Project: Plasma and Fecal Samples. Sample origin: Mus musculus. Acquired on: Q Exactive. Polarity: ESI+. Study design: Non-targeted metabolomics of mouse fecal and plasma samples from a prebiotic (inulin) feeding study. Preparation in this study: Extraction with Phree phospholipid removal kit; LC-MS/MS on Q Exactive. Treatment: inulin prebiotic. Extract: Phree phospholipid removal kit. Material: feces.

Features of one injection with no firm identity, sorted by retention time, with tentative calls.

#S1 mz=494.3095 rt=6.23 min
Mid-size peaks	412.2850 [C26H38NO3+], 395.2581 [C26H35O3+], 258.1854 [C17H24NO+], 151.1119 [C10H15O+], 277.2164 [C18H29O2+], 136.0758 [C8H10NO+], 165.0548 [C9H9O3+], 81.0705 [C6H9+], 394.2740 [C26H36NO2+], 430.2953 [C26H40NO4+], 134.0602 [C8H8NO+]
Big peaks	312.1958, 86.0606 [C4H8NO+], 376.2120 [C21H30NO5+], 330.2063 [C20H28NO3+], 287.1643 [C18H23O3+], 313.1797, 104.0711 [C4H10NO2+], 245.1538 [C16H21O2+], 182.0813 [C9H12NO3+], 458.3307, 304.1908 [C18H26NO3+]
What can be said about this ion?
Likely formula C27H43NO7 ([M+H]+, ion C27H44NO7+). Class: Carboxylic acids and derivatives. This scan alone may not settle the call.

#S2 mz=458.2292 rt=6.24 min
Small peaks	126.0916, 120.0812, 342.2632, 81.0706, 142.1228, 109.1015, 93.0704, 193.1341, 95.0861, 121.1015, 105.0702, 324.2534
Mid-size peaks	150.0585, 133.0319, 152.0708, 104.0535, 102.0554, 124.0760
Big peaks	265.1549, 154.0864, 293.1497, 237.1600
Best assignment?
Fragments with one fitting formula: 154.0864 C8H12NO2+, 152.0708 C8H10NO2+, 124.0760 C7H10NO+, 102.0554 C4H8NO2+.

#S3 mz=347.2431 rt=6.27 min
Mid-size peaks	81.0705 [C6H9+], 95.0861 [C7H11+], 121.1015 [C9H13+], 109.1016 [C8H13+], 311.2218 [C18H31O4+], 257.1900 [C18H25O+], 133.1014 [C10H13+], 153.0912 [C9H13O2+], 265.2163 [C17H29O2+], 93.0704 [C7H9+], 167.1068 [C10H15O2+], 147.1170 [C11H15+], 107.0860 [C8H11+], 145.1013 [C11H13+], 131.0857 [C10H11+], 159.1168 [C12H15+], 149.0963 [C10H13O+], 135.1169 [C10H15+], 239.1795, 119.0858 [C9H11+]
Big peaks	293.2112 [C18H29O3+], 275.2007 [C18H27O2+]
Best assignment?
Likely formula C18H34O6 ([M+H]+, ion C18H35O6+). Class: Fatty Acyls.
Candidates for C18H34O6 [M+H]+, with the chance of each: Phloionic acid, O=C(O)CCCCCCCC(O)C(O)CCCCCCCC(=O)O, p=0.30; other, p=0.70

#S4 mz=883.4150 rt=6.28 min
Small peaks	249.1609 [C14H21N2O2+], 163.0396 [C9H7O3+]
Mid-size peaks	325.1070 [C19H17O5+], 883.4153 [C48H59N4O12+ (precursor)], 98.0606 [C5H8NO+], 179.0706 [C10H11O3+], 319.0600 [C19H11O5+], 187.0391 [C11H7O3+], 175.0393 [C10H7O3+], 323.0913 [C19H15O5+], 591.2706 [C33H39N2O8+], 307.0966 [C19H15O4+]
Big peaks	308.0681 [C16H10N3O4+], 351.0865 [C20H15O6+], 137.0599 [C8H9O2+], 617.2498 [C34H37N2O9+], 293.1496 [C15H21N2O4+], 422.1603 [C24H24NO6+], 115.0870 [C5H11N2O+], 267.1705 [C14H23N2O3+], 250.1440 [C14H20NO3+], 439.1870 [C24H27N2O6+]
What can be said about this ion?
Ion formula probably C48H59N4O12+.

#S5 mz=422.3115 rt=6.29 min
Mid-size peaks	159.1169 [C12H15+], 161.1326 [C12H17+], 149.1326 [C11H17+], 269.1748, 93.0704 [C7H9+], 95.0861 [C7H11+], 295.2268 [C18H31O3+], 135.1169 [C10H15+], 107.0859 [C8H11+], 109.1016 [C8H13+]
Big peaks	277.2163 [C18H29O2+], 189.1123 [C9H17O4+], 195.1381 [C12H19O2+], 81.0705 [C6H9+], 125.0963 [C8H13O+], 173.1175 [C9H17O3+], 99.0809 [C6H11O+], 97.1017 [C7H13+], 177.1275 [C12H17O+], 179.1431 [C12H19O+], 123.1171 [C9H15+], 151.1118 [C10H15O+]
Which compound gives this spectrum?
Probably MG 18:1;O3, C21H40O7, as [M+NH4]+.

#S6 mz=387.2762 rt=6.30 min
Big peaks	81.0705 [C6H9+], 277.2162 [C18H29O2+], 123.1170 [C9H15+], 173.1176 [C9H17O3+], 109.1015 [C8H13+], 95.0861 [C7H11+], 159.1168 [C12H15+], 93.0704 [C7H9+], 125.0964 [C8H13O+], 369.2413, 189.1125 [C9H17O4+], 195.1378 [C12H19O2+], 107.0861 [C8H11+], 135.1170 [C10H15+], 149.1325 [C11H17+], 83.0863 [C6H11+], 351.2323, 177.1276 [C12H17O+], 99.0810 [C6H11O+], 133.1015 [C10H13+], 105.0703 [C8H9+], 119.0858 [C9H11+]
Which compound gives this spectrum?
Ion formula probably C21H39O6+. This scan alone may not settle the call.

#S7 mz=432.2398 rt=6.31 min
Small peaks	125.0964 [C8H13O+], 246.1161 [C11H20NO3S+], 81.0706 [C6H9+], 201.0945, 95.0861, 276.1267, 118.0325, 182.1000, 223.1329, 314.1417, 97.1018, 275.2005
Mid-size peaks	414.2310 [C21H36NO5S+], 432.2370, 216.1056 [C10H18NO2S+], 118.0866 [C5H12NO2+], 244.1364 [C12H22NO2S+], 396.2210 [C21H34NO4S+]
Big peaks	146.0272 [C5H8NO2S+], 293.2112 [C18H29O3+], 228.1054 [C11H18NO2S+], 100.0221 [C4H6NS+]
What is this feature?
Likely formula C21H37NO6S ([M+H]+, ion C21H38NO6S+). This scan alone may not settle the call.
Candidates for C21H37NO6S [M+H]+, with the chance of each: CCCCCC(O)C(C=CC(=O)CCCCCCCC(=O)O)SCC(N)C(=O)O (in silico), p=0.10; CCCCCC1OC1C(CC(=O)CCCCCCCC(=O)O)SCC(N)C(=O)O (in silico), p=0.06; other, p=0.84

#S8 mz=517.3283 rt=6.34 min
Mid-size peaks	226.1592 [C16H20N+], 180.0811 [C13H10N+], 464.2798 [C29H38NO4+], 399.2281 [C23H31N2O4+], 168.0809 [C12H10N+], 130.0654 [C9H8N+], 170.0963 [C12H12N+], 418.2736 [C28H36NO2+], 202.0865 [C12H12NO2+], 81.0705 [C6H9+], 293.2115 [C18H29O3+], 268.1690 [C18H22NO+]
Big peaks	144.0810 [C10H10N+], 310.1802 [C20H24NO2+], 244.1697 [C16H22NO+], 316.1913 [C19H26NO3+], 499.3134, 382.2013, 481.3058 [C29H41N2O4+], 449.2491, 298.1811 [C19H24NO2+], 327.2069 [C20H27N2O2+]
Which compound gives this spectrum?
Ion formula probably C29H45N2O6+. The call may need more than this one scan.
